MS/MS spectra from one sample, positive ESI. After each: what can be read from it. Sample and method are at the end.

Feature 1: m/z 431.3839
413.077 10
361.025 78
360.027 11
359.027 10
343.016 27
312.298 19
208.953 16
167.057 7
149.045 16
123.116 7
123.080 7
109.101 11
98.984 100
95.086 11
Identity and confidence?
Small ions: 123.116 C9H15+, 109.101 C8H13+, 95.086 C7H11+. Formula: undetermined. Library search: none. Eluted at 29.2 min.

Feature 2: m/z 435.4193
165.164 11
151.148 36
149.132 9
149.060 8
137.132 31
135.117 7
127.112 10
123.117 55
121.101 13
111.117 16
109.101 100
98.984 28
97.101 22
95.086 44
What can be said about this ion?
Ranked ion formulas (unconfirmed): C29H55O2+, score 0.61. Under C29H55O2+: assigned ions: 165.164 C12H21+, 151.148 C11H19+, 149.132 C11H17+, 137.132 C10H17+, 135.117 C10H15+, 127.112 C8H15O+, 123.117 C9H15+, 121.101 C9H13+, 111.117 C8H15+, 109.101 C8H13+, 97.101 C7H13+, 95.086 C7H11+. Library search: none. Eluted at 28.8 min.

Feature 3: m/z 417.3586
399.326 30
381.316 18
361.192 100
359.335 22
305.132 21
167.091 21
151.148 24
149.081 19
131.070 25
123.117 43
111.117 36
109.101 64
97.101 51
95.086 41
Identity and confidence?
Small ions: 151.148 C11H19+, 123.117 C9H15+, 111.117 C8H15+, 109.101 C8H13+, 97.101 C7H13+, 95.086 C7H11+. Formula: undetermined. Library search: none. Eluted at 28.6 min.

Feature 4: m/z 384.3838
384.384 100 C24H50NO2+ (precursor)
366.373 5 C24H48NO+ (loss of H2O)
356.379 5
355.377 9
342.364 2
341.359 3
340.357 3 C22H46NO+ (loss of C2H4O)
163.133 2
123.117 4 C9H15+
111.117 2 C8H15+
109.101 5 C8H13+
103.075 20 C5H11O2+
97.101 2 C7H13+
95.086 3 C7H11+
Which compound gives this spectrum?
Best ion formula, uncertain: C24H50NO2+. Eluted at 29.3 min.
Candidates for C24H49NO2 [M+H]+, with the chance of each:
NAE 22:0, CCCCCCCCCCCCCCCCCCCCCC(=O)NCCO (5%)
other (95%)

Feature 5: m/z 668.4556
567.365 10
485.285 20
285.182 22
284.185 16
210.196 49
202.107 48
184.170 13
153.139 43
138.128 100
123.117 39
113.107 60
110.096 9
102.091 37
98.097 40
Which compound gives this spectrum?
Small ions: 153.139 C9H17N2+, 138.128 C9H16N+, 123.117 C9H15+, 113.107 C6H13N2+, 110.096 C7H12N+, 98.097 C6H12N+. Formula: undetermined. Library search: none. Eluted at 28.1 min.

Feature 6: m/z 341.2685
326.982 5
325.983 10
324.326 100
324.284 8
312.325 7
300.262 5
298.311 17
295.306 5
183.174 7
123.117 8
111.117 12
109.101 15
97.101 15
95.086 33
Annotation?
Best ion formula, uncertain: C20H37O4+. This spectrum alone may not be enough to confirm it. Eluted at 29.4 min.

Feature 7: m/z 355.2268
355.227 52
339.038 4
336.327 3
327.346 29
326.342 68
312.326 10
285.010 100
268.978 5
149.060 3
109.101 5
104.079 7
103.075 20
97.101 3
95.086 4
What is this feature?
Best ion formula, uncertain: C23H31O3+. A better scan would help confirm this. Eluted at 26.9 min.

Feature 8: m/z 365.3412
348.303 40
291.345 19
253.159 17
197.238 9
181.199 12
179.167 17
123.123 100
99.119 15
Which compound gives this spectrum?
Ion formula C24H45O2+; adduct and structure open. A better scan would help confirm this. Much of the strong signal is not assigned to this ion. Eluted at 27.4 min.

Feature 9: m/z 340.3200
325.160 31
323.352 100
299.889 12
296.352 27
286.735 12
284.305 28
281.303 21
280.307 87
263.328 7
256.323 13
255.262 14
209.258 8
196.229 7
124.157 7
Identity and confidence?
Ion formula C21H42NO2+; adduct and structure open. A better scan would help confirm this. Much of the strong signal is not assigned to this ion. Eluted at 28.9 min.

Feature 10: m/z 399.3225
383.388 3
371.451 15
367.437 3
343.277 28
300.294 7
299.271 100 C22H35+
287.359 8
273.218 9
259.300 3
255.222 18
241.289 5 C17H37+
205.262 3
199.249 9
175.175 7
What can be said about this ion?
Best ion formula, uncertain: C27H43O2+. A better scan would help confirm this. Eluted at 29.4 min.

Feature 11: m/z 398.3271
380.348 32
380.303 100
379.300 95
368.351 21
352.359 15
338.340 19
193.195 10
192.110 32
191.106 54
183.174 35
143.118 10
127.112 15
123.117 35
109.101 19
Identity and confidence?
Small ions: 127.112 C8H15O+, 123.117 C9H15+, 109.101 C8H13+. Formula: undetermined. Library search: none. Eluted at 27.7 min.

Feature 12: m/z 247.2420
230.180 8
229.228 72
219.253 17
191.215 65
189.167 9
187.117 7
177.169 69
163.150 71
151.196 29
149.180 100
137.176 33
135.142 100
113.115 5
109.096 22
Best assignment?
Ion formula C18H31+; adduct and structure open. A better scan would help confirm this. Much of the strong signal is not assigned to this ion. Eluted at 26.8 min.

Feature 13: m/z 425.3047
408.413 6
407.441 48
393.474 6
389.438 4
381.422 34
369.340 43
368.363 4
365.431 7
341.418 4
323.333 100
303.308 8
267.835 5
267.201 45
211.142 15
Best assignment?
Best ion formula, uncertain: C28H41O3+. A better scan would help confirm this. Much of the strong signal is not assigned to this ion. Eluted at 29.1 min.

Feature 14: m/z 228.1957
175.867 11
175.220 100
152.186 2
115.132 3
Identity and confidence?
Ion formula C13H26NO2+; adduct and structure open. Much of the strong signal is not assigned to this ion. Eluted at 29.2 min.

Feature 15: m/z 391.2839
307.185 36
306.181 36 C18H26O4+•
151.148 34 C11H19+
149.023 100 C8H5O3+
137.133 37 C10H17+
137.096 44 C9H13O+
135.117 30 C10H15+
123.117 79 C9H15+
123.080 36 C8H11O+
121.101 36 C9H13+
111.117 35 C8H15+
109.101 87 C8H13+
97.101 30 C7H13+
95.086 58 C7H11+
Best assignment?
Best ion formula, uncertain: C24H39O4+. Eluted at 27.0 min.

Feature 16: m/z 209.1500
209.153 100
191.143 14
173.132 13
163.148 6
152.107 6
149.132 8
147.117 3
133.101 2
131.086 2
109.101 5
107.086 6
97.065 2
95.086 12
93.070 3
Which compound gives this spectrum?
Formula: undetermined. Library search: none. Eluted at 27.6 min.

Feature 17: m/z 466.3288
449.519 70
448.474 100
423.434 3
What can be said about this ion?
Ion formula C23H49NO6P+; adduct and structure open. A better scan would help confirm this. Much of the strong signal is not assigned to this ion. Eluted at 27.4 min.

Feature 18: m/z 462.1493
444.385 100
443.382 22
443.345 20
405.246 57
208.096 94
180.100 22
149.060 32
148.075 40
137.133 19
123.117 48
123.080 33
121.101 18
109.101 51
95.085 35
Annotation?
Small ions: 137.133 C10H17+, 123.117 C9H15+, 121.101 C9H13+, 109.101 C8H13+, 95.085 C7H11+. Formula: undetermined. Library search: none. Eluted at 28.9 min.

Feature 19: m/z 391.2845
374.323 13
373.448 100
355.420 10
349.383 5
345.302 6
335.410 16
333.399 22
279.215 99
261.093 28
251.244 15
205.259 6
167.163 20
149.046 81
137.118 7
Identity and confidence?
Best ion formula, uncertain: C24H39O4+. A better scan would help confirm this. Much of the strong signal is not assigned to this ion. Eluted at 29.1 min.

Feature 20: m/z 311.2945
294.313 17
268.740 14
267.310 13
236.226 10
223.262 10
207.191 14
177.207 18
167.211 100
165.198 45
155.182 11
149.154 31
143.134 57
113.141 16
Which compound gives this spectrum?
Best ion formula, uncertain: C20H39O2+. Much of the strong signal is not assigned to this ion. Eluted at 28.5 min.

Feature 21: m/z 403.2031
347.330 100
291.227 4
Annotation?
Best ion formula, uncertain: C23H32O4P+. A better scan would help confirm this. Much of the strong signal is not assigned to this ion. Eluted at 28.0 min.

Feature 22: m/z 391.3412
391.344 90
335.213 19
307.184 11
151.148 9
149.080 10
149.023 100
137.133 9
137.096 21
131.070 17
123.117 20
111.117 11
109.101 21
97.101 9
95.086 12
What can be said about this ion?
Best ion formula, uncertain: C22H47O5+. A better scan would help confirm this. Eluted at 28.1 min.

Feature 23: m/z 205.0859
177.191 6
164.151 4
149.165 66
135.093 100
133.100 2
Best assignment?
Best ion formula, uncertain: C12H13O3+. A better scan would help confirm this. Much of the strong signal is not assigned to this ion. Eluted at 27.6 min.

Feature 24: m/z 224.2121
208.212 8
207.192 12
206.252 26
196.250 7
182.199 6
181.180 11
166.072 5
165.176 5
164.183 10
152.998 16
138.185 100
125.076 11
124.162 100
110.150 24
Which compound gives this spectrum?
Ion formula C13H26N3+; adduct and structure open. A better scan would help confirm this. Much of the strong signal is not assigned to this ion. Eluted at 29.2 min.

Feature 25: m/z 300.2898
282.315 55
282.279 39 C18H36NO+ (loss of H2O)
282.239 5
270.280 17 C17H36NO+ (loss of CH2O)
265.219 4
263.732 9
257.302 8
257.267 8
256.300 6 C17H38N+ (loss of CO2)
254.284 13 C17H36N+ (loss of CH2O2)
247.243 6 C18H31+ (loss of 2 H2O + NH3)
238.253 100 C16H32N+ (loss of C2H6O2)
140.143 21 C9H18N+
106.908 4
Annotation?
Best ion formula, uncertain: C18H38NO2+. Eluted at 29.3 min.
Candidates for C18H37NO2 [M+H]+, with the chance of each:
2-[2-hydroxyethyl(tetradec-1-enyl)amino]ethanol, CCCCCCCCCCCCC=CN(CCO)CCO (14%)
other (86%)

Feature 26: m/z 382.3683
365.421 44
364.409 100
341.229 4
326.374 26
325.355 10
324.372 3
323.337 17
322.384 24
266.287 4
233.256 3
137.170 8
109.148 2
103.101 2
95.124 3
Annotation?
Best ion formula, uncertain: C24H48NO2+. A better scan would help confirm this. Much of the strong signal is not assigned to this ion. Eluted at 28.7 min.

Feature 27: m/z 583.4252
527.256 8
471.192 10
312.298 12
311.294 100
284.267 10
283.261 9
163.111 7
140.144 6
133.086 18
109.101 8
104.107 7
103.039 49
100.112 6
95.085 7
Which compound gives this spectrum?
Small ions: 140.144 C9H18N+, 109.101 C8H13+, 104.107 C5H14NO+, 103.039 C4H7O3+, 100.112 C6H14N+, 95.085 C7H11+. Formula: undetermined. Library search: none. Eluted at 27.2 min.

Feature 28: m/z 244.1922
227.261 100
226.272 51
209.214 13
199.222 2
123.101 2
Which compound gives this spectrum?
Ion formula C13H26NO3+; adduct and structure open. A better scan would help confirm this. Much of the strong signal is not assigned to this ion. Eluted at 27.9 min.

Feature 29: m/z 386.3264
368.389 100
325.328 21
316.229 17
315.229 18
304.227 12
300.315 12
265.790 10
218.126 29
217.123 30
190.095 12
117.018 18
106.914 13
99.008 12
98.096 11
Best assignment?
Best ion formula, uncertain: C22H44NO4+. A better scan would help confirm this. Eluted at 29.4 min.

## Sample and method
Organism or sample type: Homo sapiens
MS platform: LTQ Orbitrap Velos
Preparation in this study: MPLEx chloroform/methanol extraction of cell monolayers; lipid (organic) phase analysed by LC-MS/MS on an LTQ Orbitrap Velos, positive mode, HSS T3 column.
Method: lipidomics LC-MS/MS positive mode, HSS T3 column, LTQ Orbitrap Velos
Treatment: mock infection
Material: primary human airway epithelial cells
Time: 12 h
Project: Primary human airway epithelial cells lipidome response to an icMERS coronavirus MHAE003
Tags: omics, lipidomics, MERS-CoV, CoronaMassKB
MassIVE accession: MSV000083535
